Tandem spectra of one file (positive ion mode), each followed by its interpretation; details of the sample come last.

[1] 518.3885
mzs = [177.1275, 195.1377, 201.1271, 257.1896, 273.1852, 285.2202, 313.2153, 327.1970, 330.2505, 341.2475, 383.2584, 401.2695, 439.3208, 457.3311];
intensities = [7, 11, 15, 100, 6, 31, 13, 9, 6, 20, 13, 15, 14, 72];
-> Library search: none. Formula: undetermined. Observed at 787 s.

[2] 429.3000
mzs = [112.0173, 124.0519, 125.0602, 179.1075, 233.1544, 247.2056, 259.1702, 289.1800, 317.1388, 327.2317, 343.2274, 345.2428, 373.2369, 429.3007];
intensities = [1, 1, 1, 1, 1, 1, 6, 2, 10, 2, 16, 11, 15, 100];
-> Tentative composition C27H41O4+. Observed at 794 s.
Fragment ions: 429.3007 precursor | 373.2369 C23H33O4+ (C4H8 lost) | 345.2428 C22H33O3+ (C5H8O lost) | 343.2274 C22H31O3+ (C5H10O lost) | 327.2317 C22H31O2+ | 289.1800 C18H25O3+ | 259.1702 C17H23O2+ | 247.2056 C17H27O+ | 233.1544 C15H21O2+ | 179.1075 C11H15O2+ | 125.0602 C7H9O2+

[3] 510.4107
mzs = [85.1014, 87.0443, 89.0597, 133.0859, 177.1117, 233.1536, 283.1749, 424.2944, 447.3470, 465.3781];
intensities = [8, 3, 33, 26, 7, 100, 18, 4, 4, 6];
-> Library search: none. Formula: undetermined. Fragments with one fitting formula: 133.0859 C6H13O3+, 89.0597 C4H9O2+, 85.1014 C6H13+. Possible markers: 133.0859 (polyethylene glycol unit), 89.0597 (polyethylene glycol unit). Observed at 796 s.

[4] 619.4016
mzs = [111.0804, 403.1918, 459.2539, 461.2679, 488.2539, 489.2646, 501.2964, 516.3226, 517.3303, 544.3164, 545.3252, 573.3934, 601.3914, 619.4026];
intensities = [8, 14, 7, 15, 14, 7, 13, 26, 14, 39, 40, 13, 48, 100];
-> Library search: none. Tentative formulas, best first: C39H55O6+, score 0.62. The first would be C39H54O6 as [M+H]+. Assuming C39H55O6+: assigned ions: 601.3914 C39H53O5+, 573.3934 C38H53O4+, 545.3252 C35H45O5+, 517.3303 C34H45O4+, 489.2646 C31H37O5+, 461.2679 C30H37O4+, 459.2539 C30H35O4+, 403.1918 C26H27O4+, 111.0804 C7H11O+. Losses from the precursor: H2O to 601.3914. Observed at 796 s.

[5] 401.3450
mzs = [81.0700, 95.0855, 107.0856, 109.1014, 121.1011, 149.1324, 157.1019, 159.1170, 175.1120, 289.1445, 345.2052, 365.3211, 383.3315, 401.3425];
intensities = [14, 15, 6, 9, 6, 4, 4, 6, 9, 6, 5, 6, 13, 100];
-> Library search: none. Formula: undetermined. Fragments with one fitting formula: 159.1170 C12H15+, 157.1019 C12H13+, 149.1324 C11H17+, 121.1011 C9H13+, 109.1014 C8H13+, 107.0856 C8H11+, 95.0855 C7H11+, 81.0700 C6H9+. Observed at 800 s.

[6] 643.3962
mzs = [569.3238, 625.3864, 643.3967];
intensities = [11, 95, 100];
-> Ion C39H56NaO6+, likely [M+Na]+ of C39H56O6; structure open. Another ion of the same compound would help confirm this. Observed at 801 s.
Fragment ions: 643.3967 precursor | 625.3864 C39H54NaO5+ (H2O lost) | 569.3238 C35H46NaO5+ (C4H10O lost)

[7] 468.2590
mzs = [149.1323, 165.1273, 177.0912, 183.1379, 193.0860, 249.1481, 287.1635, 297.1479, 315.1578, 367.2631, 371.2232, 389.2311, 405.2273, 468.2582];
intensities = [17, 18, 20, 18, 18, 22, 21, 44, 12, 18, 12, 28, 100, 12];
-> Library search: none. Formula: undetermined. Fragments with one fitting formula: 149.1323 C11H17+. Observed at 803 s.

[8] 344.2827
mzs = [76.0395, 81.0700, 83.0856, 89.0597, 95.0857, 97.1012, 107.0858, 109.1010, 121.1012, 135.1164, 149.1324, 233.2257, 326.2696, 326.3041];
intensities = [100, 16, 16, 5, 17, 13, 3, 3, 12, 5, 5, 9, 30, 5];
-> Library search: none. Formula: undetermined. Fragments with one fitting formula: 121.1012 C9H13+, 97.1012 C7H13+, 95.0857 C7H11+, 83.0856 C6H11+, 81.0700 C6H9+, 76.0395 C2H6NO2+. Observed at 805 s.
